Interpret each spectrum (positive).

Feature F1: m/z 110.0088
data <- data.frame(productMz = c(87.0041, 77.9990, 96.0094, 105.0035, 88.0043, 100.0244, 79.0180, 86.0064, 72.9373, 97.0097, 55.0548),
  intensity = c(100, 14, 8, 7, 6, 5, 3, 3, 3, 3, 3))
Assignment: Likely magnesium adduct ion: MgC3H4NO2+. tR 2.1 min.

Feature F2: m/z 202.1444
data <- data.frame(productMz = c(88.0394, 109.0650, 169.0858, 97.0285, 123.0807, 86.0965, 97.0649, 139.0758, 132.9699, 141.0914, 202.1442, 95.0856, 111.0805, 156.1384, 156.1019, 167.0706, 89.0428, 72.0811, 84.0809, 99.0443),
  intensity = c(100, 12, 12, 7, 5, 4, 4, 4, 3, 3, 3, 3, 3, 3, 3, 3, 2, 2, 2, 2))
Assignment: Main product ions: 123.0807 C8H11O+, 109.0650 C7H9O+, 97.0285 C5H5O2+, 88.0394 C3H6NO2+. Likely formula C10H19NO3 ([M+H]+, ion C10H20NO3+). Likely class: Carboxylic acids and derivatives. tR 2.1 min.

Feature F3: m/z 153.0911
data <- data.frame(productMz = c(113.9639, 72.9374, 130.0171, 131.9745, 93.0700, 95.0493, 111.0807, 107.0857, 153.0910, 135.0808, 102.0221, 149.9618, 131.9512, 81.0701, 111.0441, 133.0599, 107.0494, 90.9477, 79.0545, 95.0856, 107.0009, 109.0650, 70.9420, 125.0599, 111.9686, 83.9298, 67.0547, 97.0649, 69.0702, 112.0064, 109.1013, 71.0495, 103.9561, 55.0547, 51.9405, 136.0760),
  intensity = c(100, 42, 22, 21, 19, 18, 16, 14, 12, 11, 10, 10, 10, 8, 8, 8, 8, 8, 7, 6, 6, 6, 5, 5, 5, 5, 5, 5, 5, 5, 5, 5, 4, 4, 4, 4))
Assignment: Neutral losses: H2O to 135.0808, C2H2O to 111.0807, CH2O2 to 107.0857, C2H4O2 to 93.0700. Fragments: 135.0808 C9H11O+, 111.0807 C7H11O+, 107.0857 C8H11+, 95.0493 C6H7O+, 93.0700 C7H9+, 81.0701 C6H9+. Likely formula C9H12O2 ([M+H]+, ion C9H13O2+). Much of the strong signal is not assigned to this ion. tR 2.2 min.

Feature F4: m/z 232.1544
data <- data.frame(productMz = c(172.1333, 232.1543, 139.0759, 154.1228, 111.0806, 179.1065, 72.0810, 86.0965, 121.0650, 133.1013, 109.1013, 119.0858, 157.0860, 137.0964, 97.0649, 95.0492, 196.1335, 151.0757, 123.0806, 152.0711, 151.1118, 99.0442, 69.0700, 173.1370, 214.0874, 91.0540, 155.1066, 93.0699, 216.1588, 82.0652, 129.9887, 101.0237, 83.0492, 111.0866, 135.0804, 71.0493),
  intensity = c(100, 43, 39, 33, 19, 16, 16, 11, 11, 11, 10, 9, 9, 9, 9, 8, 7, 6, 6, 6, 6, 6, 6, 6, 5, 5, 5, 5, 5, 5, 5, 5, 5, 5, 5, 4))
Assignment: Neutral losses: C2H4O2 to 172.1333, C6H10O4 to 86.0965. Composition C11H22NO4+; not identified further. This scan alone may not settle the call. tR 2.2 min.

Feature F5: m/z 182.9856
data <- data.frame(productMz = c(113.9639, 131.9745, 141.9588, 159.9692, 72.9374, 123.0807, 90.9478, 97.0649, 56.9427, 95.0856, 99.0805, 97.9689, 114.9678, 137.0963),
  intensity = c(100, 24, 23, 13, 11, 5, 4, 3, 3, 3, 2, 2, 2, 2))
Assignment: Reads as inorganic or metal-containing ion. tR 2.3 min.

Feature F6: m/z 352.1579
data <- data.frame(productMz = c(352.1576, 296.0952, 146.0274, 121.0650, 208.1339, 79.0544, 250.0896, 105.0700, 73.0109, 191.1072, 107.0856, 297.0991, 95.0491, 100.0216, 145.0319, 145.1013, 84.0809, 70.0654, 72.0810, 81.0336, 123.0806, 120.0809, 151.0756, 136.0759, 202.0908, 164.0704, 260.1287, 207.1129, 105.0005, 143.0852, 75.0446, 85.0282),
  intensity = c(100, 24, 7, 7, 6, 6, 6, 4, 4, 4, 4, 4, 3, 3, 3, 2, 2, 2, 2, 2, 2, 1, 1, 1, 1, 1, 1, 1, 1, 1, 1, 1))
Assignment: Neutral losses: C4H8 to 296.0952. Main product ions: 296.0952 C14H18NO4S+, 208.1339 C12H18NO2+, 146.0274 C5H8NO2S+, 121.0650 C8H9O+. Best ion formula, uncertain: C18H26NO4S+. tR 2.3 min.
Chance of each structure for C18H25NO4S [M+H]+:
  0.10 Estradiol sulfamate, CC12CCC3c4ccc(OS(N)(=O)=O)cc4CCC3C1CCC2O
  0.90 none of these

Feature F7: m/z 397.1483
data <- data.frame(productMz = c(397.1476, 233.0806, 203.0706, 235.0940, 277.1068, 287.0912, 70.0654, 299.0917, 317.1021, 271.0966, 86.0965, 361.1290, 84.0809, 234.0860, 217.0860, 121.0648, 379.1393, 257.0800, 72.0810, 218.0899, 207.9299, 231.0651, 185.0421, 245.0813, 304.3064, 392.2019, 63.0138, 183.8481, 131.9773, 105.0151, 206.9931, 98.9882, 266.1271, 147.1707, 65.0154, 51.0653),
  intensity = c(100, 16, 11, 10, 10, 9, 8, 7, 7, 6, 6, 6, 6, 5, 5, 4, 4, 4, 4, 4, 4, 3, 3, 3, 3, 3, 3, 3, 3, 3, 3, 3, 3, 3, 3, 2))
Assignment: Neutral losses: C6H12O6 to 217.0860. Low-mass fragments fit 121.0648 C8H9O+, 86.0965 C5H12N+, 84.0809 C5H10N+, 72.0810 C4H10N+, 70.0654 C4H8N+. Often a marker: 86.0965 (leucine or isoleucine immonium), 84.0809 (lysine or pipecolate immonium), 70.0654 (proline immonium); isomers are possible. Ranked ion formulas (unconfirmed): C18H22N4NaO5+ (score 0.08, explains 87%). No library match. tR 2.3 min.

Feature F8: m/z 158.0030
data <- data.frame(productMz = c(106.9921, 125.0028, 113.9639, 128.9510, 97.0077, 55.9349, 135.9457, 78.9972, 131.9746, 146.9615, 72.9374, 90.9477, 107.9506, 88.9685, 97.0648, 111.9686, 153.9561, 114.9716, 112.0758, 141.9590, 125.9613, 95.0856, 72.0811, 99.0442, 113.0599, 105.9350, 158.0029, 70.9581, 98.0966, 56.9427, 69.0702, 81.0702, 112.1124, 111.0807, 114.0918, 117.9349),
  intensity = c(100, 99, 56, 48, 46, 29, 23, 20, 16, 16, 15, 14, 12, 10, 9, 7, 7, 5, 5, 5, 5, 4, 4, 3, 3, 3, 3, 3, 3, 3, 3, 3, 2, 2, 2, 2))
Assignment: Likely iron adduct ion: FeC5H10O2+. This scan alone may not settle the call. tR 2.4 min.

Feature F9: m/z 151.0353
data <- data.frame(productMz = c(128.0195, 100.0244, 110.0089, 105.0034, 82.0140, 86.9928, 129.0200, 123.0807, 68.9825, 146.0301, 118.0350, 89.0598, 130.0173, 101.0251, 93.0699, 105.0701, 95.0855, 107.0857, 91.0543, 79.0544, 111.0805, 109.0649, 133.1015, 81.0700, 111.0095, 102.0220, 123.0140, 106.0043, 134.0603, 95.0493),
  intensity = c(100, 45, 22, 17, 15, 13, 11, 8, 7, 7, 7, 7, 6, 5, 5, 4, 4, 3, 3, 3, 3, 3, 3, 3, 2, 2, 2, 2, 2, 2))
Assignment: Likely magnesium adduct ion: MgC5H7N2O2+. tR 2.4 min.

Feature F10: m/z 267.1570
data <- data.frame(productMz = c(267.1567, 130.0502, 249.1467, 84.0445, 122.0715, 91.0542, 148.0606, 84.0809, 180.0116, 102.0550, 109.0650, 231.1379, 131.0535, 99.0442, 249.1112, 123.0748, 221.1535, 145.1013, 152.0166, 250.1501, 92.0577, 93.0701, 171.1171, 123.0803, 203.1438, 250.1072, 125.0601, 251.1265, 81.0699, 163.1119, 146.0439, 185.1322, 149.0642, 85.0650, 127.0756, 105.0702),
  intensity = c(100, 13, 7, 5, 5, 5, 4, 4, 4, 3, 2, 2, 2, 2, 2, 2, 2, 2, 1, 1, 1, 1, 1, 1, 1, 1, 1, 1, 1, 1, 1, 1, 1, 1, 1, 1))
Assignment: Neutral losses: H2O to 249.1467. Low-mass fragments fit 148.0606 C5H10NO4+, 123.0803 C8H11O+, 122.0715 C6H8N3+, 102.0550 C4H8NO2+, 99.0442 C5H7O2+, 85.0650 C5H9O+, 84.0809 C5H10N+, 81.0699 C6H9+. Often a marker: 84.0809 (lysine or pipecolate immonium); isomers are possible. Formula: undetermined. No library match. tR 2.5 min.

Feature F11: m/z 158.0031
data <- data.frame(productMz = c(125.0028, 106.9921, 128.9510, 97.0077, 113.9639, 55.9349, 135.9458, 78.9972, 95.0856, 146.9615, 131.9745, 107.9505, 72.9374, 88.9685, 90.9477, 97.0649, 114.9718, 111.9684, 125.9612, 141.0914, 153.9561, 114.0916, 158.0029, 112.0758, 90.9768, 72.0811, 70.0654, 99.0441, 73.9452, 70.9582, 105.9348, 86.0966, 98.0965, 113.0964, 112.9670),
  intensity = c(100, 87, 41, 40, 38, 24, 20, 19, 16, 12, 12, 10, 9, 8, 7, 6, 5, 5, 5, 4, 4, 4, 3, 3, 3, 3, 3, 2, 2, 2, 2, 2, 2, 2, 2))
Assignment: Likely iron adduct ion: FeC5H10O2+. This scan alone may not settle the call. tR 2.6 min.

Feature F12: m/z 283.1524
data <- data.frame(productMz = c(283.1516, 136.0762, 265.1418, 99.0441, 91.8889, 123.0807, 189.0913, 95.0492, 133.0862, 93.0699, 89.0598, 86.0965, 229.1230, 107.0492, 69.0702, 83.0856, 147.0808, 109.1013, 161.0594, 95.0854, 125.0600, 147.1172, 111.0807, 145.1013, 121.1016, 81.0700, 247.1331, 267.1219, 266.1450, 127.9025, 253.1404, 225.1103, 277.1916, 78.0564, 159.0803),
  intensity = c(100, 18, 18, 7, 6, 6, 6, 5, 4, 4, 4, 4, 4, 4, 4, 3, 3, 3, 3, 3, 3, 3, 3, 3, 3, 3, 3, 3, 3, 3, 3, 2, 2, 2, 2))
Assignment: Neutral losses: H2O to 265.1418. Low-mass fragments fit 136.0762 C8H10NO+, 133.0862 C6H13O3+, 123.0807 C8H11O+, 99.0441 C5H7O2+, 95.0492 C6H7O+, 93.0699 C7H9+, 89.0598 C4H9O2+, 86.0965 C5H12N+. Often a marker: 136.0762 (tyrosine immonium), 133.0862 (polyethylene glycol unit), 89.0598 (polyethylene glycol unit); isomers are possible. Formula: undetermined. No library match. tR 2.6 min.

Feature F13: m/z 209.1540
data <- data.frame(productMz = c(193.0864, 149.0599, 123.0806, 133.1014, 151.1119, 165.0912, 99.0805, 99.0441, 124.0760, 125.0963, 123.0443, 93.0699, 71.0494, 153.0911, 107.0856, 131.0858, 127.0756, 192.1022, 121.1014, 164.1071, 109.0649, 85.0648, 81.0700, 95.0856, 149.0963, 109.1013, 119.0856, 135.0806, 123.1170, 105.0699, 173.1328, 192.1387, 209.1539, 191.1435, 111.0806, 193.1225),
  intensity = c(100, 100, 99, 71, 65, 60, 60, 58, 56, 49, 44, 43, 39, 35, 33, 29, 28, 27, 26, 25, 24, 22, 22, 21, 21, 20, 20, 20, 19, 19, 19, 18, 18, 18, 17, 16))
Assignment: Neutral losses: H2O to 191.1435, 2 H2O to 173.1328, C4H8 to 153.0911. Main product ions: 133.1014 C10H13+, 123.0806 C8H11O+. Best ion formula, uncertain: C13H21O2+. tR 2.7 min.
Chance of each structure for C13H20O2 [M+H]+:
  0.25 CC(=O)C=CC12OC1(C)CCCC2(C)C
  0.04 CC1CC=C2C(C)(C)CC(=O)CC2(C)O1
  0.71 none of these

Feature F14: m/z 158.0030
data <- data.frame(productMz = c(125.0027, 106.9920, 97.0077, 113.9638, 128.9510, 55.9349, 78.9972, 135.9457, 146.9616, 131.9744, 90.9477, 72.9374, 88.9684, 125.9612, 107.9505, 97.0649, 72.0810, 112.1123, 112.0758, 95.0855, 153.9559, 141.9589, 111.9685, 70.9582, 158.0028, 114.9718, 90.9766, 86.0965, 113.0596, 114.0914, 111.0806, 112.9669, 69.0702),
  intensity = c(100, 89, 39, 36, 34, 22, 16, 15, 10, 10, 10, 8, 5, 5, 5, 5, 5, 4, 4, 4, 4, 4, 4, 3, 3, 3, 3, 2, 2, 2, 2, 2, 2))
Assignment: Likely iron adduct ion: FeC5H10O2+. This scan alone may not settle the call. tR 2.7 min.

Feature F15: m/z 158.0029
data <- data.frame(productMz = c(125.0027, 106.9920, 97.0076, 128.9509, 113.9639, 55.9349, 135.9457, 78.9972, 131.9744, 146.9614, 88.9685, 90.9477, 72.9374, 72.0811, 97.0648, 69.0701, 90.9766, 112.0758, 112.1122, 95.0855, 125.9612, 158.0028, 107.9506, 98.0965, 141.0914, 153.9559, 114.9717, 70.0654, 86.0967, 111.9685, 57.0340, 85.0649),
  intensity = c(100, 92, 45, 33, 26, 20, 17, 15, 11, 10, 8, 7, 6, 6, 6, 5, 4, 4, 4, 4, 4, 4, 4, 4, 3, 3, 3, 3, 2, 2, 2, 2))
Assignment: Formula: undetermined. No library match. tR 3.1 min.

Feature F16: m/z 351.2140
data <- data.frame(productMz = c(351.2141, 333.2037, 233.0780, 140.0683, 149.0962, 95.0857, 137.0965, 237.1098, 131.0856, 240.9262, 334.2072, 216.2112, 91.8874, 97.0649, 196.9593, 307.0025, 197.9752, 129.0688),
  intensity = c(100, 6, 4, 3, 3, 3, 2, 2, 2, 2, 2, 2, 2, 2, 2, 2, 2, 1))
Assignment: Neutral losses: H2O to 333.2037. Best ion formula, uncertain: C18H32NaO5+. This scan alone may not settle the call. tR 3.2 min.

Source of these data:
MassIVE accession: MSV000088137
